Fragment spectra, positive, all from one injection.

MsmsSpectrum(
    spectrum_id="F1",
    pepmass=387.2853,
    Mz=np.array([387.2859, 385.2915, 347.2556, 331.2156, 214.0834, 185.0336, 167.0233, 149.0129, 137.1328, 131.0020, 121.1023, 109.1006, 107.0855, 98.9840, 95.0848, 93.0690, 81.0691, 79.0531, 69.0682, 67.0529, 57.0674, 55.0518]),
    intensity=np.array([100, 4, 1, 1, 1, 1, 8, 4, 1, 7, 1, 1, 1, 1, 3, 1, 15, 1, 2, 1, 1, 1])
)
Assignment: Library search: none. No confident formula. Fragments with one fitting formula: 137.1328 C10H17+, 121.1023 C9H13+, 107.0855 C8H11+. Retention time: 9.6 min.

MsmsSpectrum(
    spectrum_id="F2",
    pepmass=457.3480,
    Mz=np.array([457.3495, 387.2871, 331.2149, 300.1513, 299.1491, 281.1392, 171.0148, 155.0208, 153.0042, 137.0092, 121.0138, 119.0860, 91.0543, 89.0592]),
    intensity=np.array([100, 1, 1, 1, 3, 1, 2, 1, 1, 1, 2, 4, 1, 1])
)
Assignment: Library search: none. No confident formula. Fragments with one fitting formula: 119.0860 C9H11+, 91.0543 C7H7+, 89.0592 C4H9O2+. Retention time: 9.7 min.

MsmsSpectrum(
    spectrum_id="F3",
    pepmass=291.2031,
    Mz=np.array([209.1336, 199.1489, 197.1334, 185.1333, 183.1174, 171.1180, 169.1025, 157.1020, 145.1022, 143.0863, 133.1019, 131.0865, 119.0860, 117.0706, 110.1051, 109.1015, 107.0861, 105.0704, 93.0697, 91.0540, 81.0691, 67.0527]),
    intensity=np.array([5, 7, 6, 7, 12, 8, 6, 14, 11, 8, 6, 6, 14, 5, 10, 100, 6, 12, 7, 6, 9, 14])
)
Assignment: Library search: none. Tentative formulas, best first: C17H27N2O2+ (score 0.15, explains 86%). Fragments with one fitting formula: 109.1015 C8H13+, 107.0861 C8H11+, 93.0697 C7H9+. Retention time: 9.9 min.

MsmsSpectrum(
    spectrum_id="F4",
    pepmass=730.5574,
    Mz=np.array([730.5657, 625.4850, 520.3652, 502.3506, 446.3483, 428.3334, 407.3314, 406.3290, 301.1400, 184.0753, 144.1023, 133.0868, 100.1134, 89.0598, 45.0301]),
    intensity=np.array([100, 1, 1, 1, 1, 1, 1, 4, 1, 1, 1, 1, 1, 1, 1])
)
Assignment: Assigned ions: 625.4850 C40H65O5+, 502.3506 C30H48NO5+, 446.3483 C24H48NO6+, 184.0753 C12H10NO+. Ion formula probably C44H76NO7+. Retention time: 10.3 min.

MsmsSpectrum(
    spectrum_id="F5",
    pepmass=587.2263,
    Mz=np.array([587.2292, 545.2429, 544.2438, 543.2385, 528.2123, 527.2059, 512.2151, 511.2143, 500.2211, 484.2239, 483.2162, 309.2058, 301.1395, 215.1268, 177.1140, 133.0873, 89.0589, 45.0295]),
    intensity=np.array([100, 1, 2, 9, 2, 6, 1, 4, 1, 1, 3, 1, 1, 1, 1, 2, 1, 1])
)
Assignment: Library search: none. No confident formula. Losses from the precursor: CO2 to 543.2385, C2H4O2 to 527.2059. Fragments with one fitting formula: 89.0589 C4H9O2+. Retention time: 10.3 min.

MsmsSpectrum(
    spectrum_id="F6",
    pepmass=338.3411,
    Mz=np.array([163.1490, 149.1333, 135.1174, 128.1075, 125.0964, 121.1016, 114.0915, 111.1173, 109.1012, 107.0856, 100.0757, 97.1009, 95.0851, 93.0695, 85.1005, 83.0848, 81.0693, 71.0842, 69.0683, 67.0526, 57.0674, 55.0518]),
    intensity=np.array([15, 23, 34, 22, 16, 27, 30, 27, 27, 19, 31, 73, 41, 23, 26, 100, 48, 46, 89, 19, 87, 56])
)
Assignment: Main product ions: 97.1009 C7H13+, 83.0848 C6H11+, 81.0693 C6H9+. Likely formula C22H43NO ([M+H]+, ion C22H44NO+). Retention time: 10.6 min.

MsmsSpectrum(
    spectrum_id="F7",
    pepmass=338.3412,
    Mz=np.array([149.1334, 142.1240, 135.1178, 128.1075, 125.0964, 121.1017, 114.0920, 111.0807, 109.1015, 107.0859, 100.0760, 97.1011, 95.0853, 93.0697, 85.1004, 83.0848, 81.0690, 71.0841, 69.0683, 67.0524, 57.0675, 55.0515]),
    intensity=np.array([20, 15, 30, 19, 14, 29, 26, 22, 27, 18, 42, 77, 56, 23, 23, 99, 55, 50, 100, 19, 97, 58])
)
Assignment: Assigned ions: 97.1011 C7H13+, 83.0848 C6H11+. The ion is C22H44NO+. Class: Fatty Acyls. Retention time: 10.7 min.

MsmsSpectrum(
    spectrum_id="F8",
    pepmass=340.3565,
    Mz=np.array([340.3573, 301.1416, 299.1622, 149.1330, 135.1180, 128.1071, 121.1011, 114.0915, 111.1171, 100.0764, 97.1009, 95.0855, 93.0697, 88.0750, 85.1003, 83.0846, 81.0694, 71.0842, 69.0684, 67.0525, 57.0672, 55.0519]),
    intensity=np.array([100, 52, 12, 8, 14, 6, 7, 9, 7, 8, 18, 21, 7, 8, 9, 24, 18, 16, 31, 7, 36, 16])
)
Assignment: Likely formula C22H45NO ([M+H]+, ion C22H46NO+). A better scan would help confirm this. Retention time: 11.0 min.

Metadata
Organism or sample type: Taonia atomaria
Acquired on: LCMS-qTOF
Preparation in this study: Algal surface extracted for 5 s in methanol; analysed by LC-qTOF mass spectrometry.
Material: algal surface extract
Extract: methanol, 5 s surface dip
Study: Taonia atomaria EMPREINTES project
Keywords: Seaweed Surface Metabolomics
